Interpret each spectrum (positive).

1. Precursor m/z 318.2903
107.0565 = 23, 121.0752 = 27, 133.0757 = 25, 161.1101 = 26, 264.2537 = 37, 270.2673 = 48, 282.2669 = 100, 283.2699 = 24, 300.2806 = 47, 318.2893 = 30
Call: Not annotated. Retention time: 282 s.

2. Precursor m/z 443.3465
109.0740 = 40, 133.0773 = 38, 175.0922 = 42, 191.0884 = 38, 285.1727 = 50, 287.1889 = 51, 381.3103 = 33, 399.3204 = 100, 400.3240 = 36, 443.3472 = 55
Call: Unknown. Retention time: 287 s.

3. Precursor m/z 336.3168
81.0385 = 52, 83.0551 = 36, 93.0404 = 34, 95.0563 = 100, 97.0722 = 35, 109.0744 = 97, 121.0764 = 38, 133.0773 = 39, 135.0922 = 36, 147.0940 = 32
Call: By mass alone: 121.0764 C7H9N2+. Retention time: 343 s.

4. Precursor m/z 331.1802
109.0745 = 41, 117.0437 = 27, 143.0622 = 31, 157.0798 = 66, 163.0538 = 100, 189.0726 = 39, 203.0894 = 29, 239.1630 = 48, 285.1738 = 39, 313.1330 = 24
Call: Precursor loses CH2O2 to 285.1738. Retention time: 260 s.

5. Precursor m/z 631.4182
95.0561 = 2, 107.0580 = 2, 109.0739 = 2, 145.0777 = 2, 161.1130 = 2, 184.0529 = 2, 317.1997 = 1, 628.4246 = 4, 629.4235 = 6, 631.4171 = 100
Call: Tentative composition C35H60NaO8+. This scan alone may not settle the call. Retention time: 369 s.

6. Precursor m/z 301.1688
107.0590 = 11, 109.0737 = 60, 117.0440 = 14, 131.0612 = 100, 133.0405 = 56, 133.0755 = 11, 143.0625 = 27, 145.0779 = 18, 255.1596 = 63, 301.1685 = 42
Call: No annotation. Retention time: 271 s.

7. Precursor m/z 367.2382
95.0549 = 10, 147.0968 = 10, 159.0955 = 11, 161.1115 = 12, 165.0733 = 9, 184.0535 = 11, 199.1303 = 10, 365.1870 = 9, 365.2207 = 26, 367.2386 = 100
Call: No confident match or formula. Retention time: 259 s.

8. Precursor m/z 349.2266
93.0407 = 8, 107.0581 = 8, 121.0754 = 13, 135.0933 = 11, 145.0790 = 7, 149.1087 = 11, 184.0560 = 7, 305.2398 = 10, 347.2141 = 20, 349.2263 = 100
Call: No confident match or formula. Retention time: 295 s.

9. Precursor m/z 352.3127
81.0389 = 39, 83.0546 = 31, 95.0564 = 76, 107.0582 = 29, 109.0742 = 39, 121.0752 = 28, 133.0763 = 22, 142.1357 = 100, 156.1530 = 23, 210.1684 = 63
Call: No annotation. Retention time: 344 s.

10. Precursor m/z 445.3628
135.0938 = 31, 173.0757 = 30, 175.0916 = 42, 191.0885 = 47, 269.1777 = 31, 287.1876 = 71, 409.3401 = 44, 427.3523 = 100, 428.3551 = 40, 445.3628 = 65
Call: Precursor loses H2O to 427.3523, 2 H2O to 409.3401. Retention time: 329 s.

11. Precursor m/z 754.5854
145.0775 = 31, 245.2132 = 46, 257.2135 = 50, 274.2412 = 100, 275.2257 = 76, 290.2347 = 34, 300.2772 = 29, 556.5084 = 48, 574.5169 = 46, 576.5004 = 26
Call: Unknown. Retention time: 408 s.

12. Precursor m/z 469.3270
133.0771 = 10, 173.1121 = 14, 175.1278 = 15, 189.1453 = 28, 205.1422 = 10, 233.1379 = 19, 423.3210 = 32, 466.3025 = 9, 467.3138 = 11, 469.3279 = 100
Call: Precursor loses CH2O2 to 423.3210. Retention time: 323 s.

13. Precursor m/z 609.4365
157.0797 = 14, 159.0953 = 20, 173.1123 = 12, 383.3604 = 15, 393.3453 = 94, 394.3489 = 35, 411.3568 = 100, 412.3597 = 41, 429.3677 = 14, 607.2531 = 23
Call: Tentative composition C35H61O8+. Another ion of the same compound would help confirm this. Some main peaks are unassigned, so the spectrum may be mixed. Retention time: 367 s.

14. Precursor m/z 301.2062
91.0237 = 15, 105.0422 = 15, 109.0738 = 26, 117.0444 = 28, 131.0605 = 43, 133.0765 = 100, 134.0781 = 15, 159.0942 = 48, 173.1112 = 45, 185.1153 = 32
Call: Unassigned. Retention time: 328 s.

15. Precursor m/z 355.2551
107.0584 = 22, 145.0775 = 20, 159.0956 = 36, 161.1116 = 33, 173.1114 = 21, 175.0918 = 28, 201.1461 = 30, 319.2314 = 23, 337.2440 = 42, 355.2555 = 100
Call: Precursor loses H2O to 337.2440. Retention time: 252 s.

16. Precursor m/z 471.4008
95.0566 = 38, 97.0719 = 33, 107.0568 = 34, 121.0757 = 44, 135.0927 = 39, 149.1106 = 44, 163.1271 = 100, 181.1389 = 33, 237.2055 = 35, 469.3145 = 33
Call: By mass alone: 121.0757 C7H9N2+. Retention time: 380 s.

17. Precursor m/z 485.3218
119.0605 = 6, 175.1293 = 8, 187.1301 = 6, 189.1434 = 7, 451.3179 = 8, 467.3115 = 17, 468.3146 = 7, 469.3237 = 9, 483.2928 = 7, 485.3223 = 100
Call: Precursor loses H2O to 467.3115. By mass alone: 119.0605 C7H7N2+. Retention time: 279 s.

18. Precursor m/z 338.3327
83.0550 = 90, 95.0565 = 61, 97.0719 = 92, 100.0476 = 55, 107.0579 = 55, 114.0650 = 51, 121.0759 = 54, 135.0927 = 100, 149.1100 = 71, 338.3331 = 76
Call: By mass alone: 121.0759 C7H9N2+. Retention time: 407 s.

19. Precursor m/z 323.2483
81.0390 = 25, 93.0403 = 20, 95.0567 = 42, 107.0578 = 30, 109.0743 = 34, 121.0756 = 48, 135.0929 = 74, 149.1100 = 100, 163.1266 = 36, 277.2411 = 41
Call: Precursor loses CH2O2 to 277.2411. By mass alone: 121.0756 C7H9N2+. Retention time: 290 s.

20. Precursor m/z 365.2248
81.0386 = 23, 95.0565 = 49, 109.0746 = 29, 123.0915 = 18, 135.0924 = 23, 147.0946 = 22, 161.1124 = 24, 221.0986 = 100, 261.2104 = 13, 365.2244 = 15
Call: By mass alone: 123.0915 C7H11N2+. Retention time: 297 s.

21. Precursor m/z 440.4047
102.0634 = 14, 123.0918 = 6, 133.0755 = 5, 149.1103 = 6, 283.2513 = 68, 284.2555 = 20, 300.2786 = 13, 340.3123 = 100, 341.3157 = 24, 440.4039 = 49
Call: By mass alone: 123.0918 C7H11N2+. Retention time: 333 s.

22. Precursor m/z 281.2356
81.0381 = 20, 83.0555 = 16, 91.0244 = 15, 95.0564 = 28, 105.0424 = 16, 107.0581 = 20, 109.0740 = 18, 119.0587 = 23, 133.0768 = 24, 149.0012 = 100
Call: No confident match or formula. Retention time: 318 s.

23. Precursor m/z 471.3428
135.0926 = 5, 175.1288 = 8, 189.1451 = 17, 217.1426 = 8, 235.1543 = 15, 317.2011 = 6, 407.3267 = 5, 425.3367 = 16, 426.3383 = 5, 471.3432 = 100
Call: Precursor loses CH2O2 to 425.3367, CH2O2 + H2O to 407.3267. Retention time: 306 s.

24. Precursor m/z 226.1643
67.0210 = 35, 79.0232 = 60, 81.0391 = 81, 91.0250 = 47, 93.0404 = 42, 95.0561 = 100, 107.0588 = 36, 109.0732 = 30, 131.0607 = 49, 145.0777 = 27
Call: No confident match or formula. Retention time: 375 s.

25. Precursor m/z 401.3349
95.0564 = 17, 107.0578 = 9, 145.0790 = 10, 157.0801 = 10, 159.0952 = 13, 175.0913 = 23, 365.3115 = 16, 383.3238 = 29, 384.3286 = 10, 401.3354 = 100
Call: Precursor loses H2O to 383.3238. Retention time: 397 s.

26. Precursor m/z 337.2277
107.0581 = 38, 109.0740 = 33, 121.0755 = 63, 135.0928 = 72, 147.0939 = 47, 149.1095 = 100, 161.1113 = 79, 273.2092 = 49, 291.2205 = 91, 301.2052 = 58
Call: Precursor loses 2 H2O to 301.2052, CH2O2 to 291.2205. By mass alone: 121.0755 C7H9N2+. Retention time: 278 s.

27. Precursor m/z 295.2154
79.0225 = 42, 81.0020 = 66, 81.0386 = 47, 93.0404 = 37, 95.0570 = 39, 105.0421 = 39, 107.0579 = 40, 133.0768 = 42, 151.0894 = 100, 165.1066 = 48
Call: No annotation. Retention time: 312 s.

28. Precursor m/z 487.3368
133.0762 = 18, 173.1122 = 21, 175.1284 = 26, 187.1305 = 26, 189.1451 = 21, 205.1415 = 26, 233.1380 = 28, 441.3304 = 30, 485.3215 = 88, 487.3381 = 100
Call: Precursor loses CH2O2 to 441.3304. Retention time: 261 s.

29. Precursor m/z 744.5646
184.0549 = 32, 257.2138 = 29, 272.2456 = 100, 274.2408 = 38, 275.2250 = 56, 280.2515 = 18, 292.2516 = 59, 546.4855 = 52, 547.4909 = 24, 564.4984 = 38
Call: Tentative composition C41H78NO10+. Some main peaks are unassigned, so the spectrum may be mixed. Retention time: 381 s.

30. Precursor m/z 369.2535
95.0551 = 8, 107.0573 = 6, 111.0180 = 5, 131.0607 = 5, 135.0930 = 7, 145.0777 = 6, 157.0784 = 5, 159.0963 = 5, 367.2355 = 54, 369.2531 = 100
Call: By mass alone: 131.0607 C8H7N2+. Retention time: 257 s.

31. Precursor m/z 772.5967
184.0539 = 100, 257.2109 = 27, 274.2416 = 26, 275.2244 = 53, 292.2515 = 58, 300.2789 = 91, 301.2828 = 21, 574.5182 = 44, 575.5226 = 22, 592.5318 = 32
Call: Precursor loses C6H12O6 to 592.5318. Retention time: 404 s.

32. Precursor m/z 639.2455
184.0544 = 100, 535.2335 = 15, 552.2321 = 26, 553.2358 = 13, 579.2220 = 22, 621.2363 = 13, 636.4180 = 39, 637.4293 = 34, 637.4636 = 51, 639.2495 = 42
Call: Tentative composition C35H35N4O8+. Some main peaks are unassigned, so the spectrum may be mixed. Retention time: 336 s.

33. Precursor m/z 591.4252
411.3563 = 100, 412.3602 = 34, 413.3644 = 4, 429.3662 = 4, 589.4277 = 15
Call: Tentative composition C35H59O7+. This scan alone may not settle the call. Some main peaks are unassigned, so the spectrum may be mixed. Retention time: 359 s.

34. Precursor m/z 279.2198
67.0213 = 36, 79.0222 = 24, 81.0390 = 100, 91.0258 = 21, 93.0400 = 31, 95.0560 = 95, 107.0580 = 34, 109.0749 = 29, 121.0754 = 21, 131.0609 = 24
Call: No confident match or formula. Retention time: 305 s.

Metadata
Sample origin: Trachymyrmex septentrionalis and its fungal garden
MS platform: impact HD
Material: fungus garden
Extract: dichloromethane:methanol 2:1
Latitude and longitude as deposited: 39.87 N, 74.53 W
Data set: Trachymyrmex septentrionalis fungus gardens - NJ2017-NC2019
